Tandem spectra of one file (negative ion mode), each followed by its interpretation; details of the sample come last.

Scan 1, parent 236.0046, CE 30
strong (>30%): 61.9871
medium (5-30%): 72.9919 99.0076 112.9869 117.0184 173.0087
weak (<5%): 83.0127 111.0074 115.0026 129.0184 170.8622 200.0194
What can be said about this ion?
Candidate ion formulas, none certain: C7H10NO4S2- (86% of fragment height); C6H6NO9- (86% of fragment height). If C7H10NO4S2-: peaks explained: 117.0184 C4H5O4-, 112.9869 C4HO4-, 99.0076 C4H3O3-, 72.9919 C2HO3-. The spectrum may be mixed. Retention time: 107 s.

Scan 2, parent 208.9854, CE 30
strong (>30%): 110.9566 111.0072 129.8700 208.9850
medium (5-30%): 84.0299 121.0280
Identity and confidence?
The ion is C6H6ClO6-. This scan alone may not settle the call. Retention time: 109 s.

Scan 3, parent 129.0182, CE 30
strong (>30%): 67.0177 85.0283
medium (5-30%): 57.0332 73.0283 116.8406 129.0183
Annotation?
Ion formula probably C5H5O4-. This scan alone may not settle the call. Estimated probability 0.87. Retention time: 99 s.
Fragment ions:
- 57.0332 = C3H5O- loss of C2O3
- 67.0177 = C4H3O- loss of CH2O3
- 73.0283 = C3H5O2- loss of C2O2
- 85.0283 = C4H5O2- loss of CO2
- 129.0183 = C5H5O4- (precursor)

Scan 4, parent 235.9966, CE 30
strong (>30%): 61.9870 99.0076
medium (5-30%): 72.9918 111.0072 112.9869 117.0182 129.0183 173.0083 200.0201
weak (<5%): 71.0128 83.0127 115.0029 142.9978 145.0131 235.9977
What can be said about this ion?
Ion formula probably C7H7ClNO6-. Estimated probability 0.66. Retention time: 103 s.
Fragment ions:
- 72.9918 = C2HO3- loss of C5H6ClNO3
- 99.0076 = C4H3O3- loss of C3H4ClNO3
- 111.0072 = C5H3O3- loss of C2H4ClNO3
- 112.9869 = C4HO4- loss of C3H6ClNO2
- 117.0182 = C4H5O4- loss of C3H2ClNO2
- 129.0183 = C5H5O4- loss of C2H2ClNO2
- 173.0083 = C6H5O6- loss of CH2ClN

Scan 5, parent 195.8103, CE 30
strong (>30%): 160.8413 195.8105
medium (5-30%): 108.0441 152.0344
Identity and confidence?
Likely inorganic or metal-containing ion. Estimated probability 0.80. Retention time: 107 s.

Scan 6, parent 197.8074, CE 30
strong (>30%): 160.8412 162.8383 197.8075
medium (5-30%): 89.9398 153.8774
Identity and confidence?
Likely inorganic or metal-containing ion. Estimated probability 0.80. Retention time: 99 s.

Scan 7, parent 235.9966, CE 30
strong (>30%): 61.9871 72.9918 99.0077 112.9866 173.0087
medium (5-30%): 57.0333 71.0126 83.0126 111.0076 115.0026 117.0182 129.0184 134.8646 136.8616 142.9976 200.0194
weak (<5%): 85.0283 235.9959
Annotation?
Ion formula probably C7H7ClNO6-. Estimated probability 0.66. Retention time: 99 s.
Fragment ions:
- 57.0333 = C3H5O- loss of C4H2ClNO5
- 71.0126 = C3H3O2- loss of C4H4ClNO4
- 72.9918 = C2HO3- loss of C5H6ClNO3
- 83.0126 = C4H3O2- loss of C3H4ClNO4
- 85.0283 = C4H5O2- loss of C3H2ClNO4
- 99.0077 = C4H3O3- loss of C3H4ClNO3
- 111.0076 = C5H3O3- loss of C2H4ClNO3
- 112.9866 = C4HO4- loss of C3H6ClNO2
- 115.0026 = C4H3O4- loss of C3H4ClNO2
- 117.0182 = C4H5O4- loss of C3H2ClNO2
- 129.0184 = C5H5O4- loss of C2H2ClNO2
- 142.9976 = C5H3O5- loss of C2H4ClNO
- 173.0087 = C6H5O6- loss of CH2ClN
- 200.0194 = C7H6NO6- loss of HCl
- 235.9959 = C7H7ClNO6- (precursor)

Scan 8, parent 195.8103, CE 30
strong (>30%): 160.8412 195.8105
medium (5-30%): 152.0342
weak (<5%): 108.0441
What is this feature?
Likely inorganic or metal-containing ion. Estimated probability 0.80. Retention time: 110 s.

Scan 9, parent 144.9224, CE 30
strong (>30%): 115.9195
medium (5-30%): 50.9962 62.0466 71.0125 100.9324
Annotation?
Likely inorganic or metal-containing ion. This scan alone may not settle the call. Estimated probability 0.76. Retention time: 108 s.

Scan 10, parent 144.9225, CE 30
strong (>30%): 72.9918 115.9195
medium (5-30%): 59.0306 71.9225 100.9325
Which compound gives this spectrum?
Likely inorganic or metal-containing ion. Estimated probability 0.80. The spectrum may be mixed. Retention time: 97 s.

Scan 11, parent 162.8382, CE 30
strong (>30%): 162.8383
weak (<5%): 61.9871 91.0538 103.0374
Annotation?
Likely inorganic or metal-containing ion. This scan alone may not settle the call. Estimated probability 0.77. Retention time: 109 s.

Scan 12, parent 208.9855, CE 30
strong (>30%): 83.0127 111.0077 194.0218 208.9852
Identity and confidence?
Tentatively Dehydroascorbic acid, O=C1OC(C(O)CO)C(=O)C1=O (C6H6O6, [M+Cl]-). Another ion of the same compound would help confirm this. Estimated probability 0.57. Retention time: 102 s.
Fragment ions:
- 83.0127 = C4H3O2- loss of C2H3ClO4
- 111.0077 = C5H3O3- loss of CH3ClO3
- 208.9852 = C6H6ClO6- (precursor)

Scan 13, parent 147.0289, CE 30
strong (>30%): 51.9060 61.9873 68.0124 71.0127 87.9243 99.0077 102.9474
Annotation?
Ion formula probably C5H7O5-. Much of the strong signal is not assigned to this ion. Retention time: 111 s.

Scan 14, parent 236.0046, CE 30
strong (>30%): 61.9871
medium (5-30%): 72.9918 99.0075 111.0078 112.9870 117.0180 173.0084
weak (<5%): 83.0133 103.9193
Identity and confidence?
Candidate ion formulas, none certain: C6H6NO9- (92% of fragment height); C7H10NO4S2- (92% of fragment height). If C6H6NO9-: assigned ions: 117.0180 C4H5O4-, 112.9870 C4HO4-, 111.0078 C5H3O3-, 99.0075 C4H3O3-, 72.9918 C2HO3-. Retention time: 110 s.

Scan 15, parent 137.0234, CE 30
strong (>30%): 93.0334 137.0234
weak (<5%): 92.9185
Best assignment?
Ion C7H5O3-, likely [M-H]- of C7H6O3; structure open. Estimated probability 0.82. Retention time: 97 s.
Candidates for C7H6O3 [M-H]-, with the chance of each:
- 28% Salicylic acid, O=C(O)c1ccccc1O
- 15% 4-Hydroxybenzoic acid, O=C(O)c1ccc(O)cc1
- 9% O=C(O)C1=CC(=CO)C=C1
- 9% 3-hydroxybenzoic acid, O=C(O)c1cccc(O)c1
- 39% none of these
Fragment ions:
- 93.0334 = C6H5O- loss of CO2
- 137.0234 = C7H5O3- (precursor)

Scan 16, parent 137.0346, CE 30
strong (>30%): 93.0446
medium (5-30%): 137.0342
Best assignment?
Ion C6H5N2O2-, likely [M-H]- of C6H6N2O2; structure open. This scan alone may not settle the call. Estimated probability 0.83. Retention time: 103 s.
Candidates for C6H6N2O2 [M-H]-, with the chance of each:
- 10% 6-aminonicotinic acid, Nc1ccc(C(=O)O)cn1
- 4% 2-aminonicotinic acid, Nc1ncccc1C(=O)O
- 3% 5-methylidene-4H-pyridazine-6-carboxylic acid, C=C1CC=NN=C1C(=O)O
- 3% Urocanic acid, O=C(O)C=Cc1cnc[nH]1
- 3% 4-aminonicotinic acid, Nc1ccncc1C(=O)O
- 77% none of these
Fragment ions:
- 93.0446 = C5H5N2- loss of CO2
- 137.0342 = C6H5N2O2- (precursor)

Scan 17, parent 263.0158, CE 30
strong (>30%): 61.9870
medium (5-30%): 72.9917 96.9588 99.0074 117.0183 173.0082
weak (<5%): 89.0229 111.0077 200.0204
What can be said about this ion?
Ion formula probably C7H7N2O9-. Estimated probability 0.70. Retention time: 97 s.
Fragment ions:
- 72.9917 = C2HO3- loss of C5H6N2O6
- 99.0074 = C4H3O3- loss of C3H4N2O6
- 117.0183 = C4H5O4- loss of C3H2N2O5
- 173.0082 = C6H5O6- loss of CH2N2O3

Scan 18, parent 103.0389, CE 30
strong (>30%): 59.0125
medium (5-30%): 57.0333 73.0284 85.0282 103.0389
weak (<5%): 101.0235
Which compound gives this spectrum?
Mass differences fit CH2O2 to 57.0333. Low-mass fragments fit 85.0282 C4H5O2-, 73.0284 C3H5O2-, 59.0125 C2H3O2-, 57.0333 C3H5O-. Retention time: 107 s.

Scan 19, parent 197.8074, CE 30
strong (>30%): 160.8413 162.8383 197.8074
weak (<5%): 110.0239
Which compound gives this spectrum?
Likely inorganic or metal-containing ion. This scan alone may not settle the call. Estimated probability 0.78. Retention time: 106 s.

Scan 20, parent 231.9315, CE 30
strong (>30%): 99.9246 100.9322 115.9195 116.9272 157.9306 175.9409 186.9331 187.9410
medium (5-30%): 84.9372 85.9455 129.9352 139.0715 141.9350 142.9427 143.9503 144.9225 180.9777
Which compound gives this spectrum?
Likely inorganic or metal-containing ion. Estimated probability 0.80. Retention time: 104 s.

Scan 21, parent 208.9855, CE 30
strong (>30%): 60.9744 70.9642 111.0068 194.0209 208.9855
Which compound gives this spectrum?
The ion is C6H6ClO6-. This scan alone may not settle the call. Retention time: 106 s.

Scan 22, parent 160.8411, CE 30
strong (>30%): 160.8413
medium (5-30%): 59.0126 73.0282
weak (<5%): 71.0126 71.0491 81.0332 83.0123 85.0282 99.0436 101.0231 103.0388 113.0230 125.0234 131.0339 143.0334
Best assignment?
No annotation. Retention time: 108 s.

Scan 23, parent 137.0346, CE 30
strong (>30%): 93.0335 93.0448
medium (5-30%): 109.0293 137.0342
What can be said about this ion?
Ion C6H5N2O2-, likely [M-H]- of C6H6N2O2; structure open. Estimated probability 0.90. The spectrum may be mixed. Retention time: 107 s.
Candidates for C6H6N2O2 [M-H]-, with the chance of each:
- 7% 6-aminonicotinic acid, Nc1ccc(C(=O)O)cn1
- 4% 1H-1,4-diazepine-2-carboxylic acid, O=C(O)C1=CN=CC=CN1
- 3% Urocanic acid, O=C(O)C=Cc1cnc[nH]1
- 3% 2-aminonicotinic acid, Nc1ncccc1C(=O)O
- 3% 1H-1,4-diazepine-6-carboxylic acid, O=C(O)C1=CNC=CN=C1
- 80% none of these
Fragment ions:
- 93.0448 = C5H5N2- loss of CO2
- 137.0342 = C6H5N2O2- (precursor)

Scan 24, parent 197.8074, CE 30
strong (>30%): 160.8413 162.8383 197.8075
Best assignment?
Likely inorganic or metal-containing ion. This scan alone may not settle the call. Estimated probability 0.76. Retention time: 110 s.

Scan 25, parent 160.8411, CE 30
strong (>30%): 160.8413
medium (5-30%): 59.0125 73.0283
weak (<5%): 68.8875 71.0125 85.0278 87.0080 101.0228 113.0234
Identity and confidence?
No annotation. Retention time: 104 s.

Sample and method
Sample origin: Arabidopsis thaliana
Mass spectrometer: Thermo Q Exactive HF hybrid Orbitrap
Material: plant tissue
Method: HILIC amide, negative mode
Data set: Arabidopsis Nit1 knockout metabolomics
